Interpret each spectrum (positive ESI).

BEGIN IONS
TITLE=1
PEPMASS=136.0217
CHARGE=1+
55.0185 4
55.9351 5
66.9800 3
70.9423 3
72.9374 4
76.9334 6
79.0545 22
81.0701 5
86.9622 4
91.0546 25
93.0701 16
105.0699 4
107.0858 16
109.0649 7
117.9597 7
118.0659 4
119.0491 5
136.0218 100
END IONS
Best ion formula, uncertain: C7H6NS+. This scan alone may not settle the call. RT 128 s.

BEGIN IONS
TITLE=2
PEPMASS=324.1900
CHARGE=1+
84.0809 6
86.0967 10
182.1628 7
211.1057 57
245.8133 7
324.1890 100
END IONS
Best ion formula, uncertain: C14H27N3NaO4+. This scan alone may not settle the call. RT 127 s.

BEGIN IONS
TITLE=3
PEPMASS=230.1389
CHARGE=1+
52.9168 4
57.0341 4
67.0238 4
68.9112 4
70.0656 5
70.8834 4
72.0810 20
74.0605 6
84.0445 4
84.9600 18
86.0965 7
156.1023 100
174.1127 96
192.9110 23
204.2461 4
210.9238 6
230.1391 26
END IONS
Best ion formula, uncertain: C11H20NO4+. This ion alone may not settle the call. RT 127 s.

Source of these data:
Organism or sample type: Rattus norvegicus
MS platform: Q Exactive
Preparation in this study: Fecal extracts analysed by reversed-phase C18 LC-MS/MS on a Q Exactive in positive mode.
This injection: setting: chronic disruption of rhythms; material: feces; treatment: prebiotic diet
Study: ONR Primary - Rat - fecal
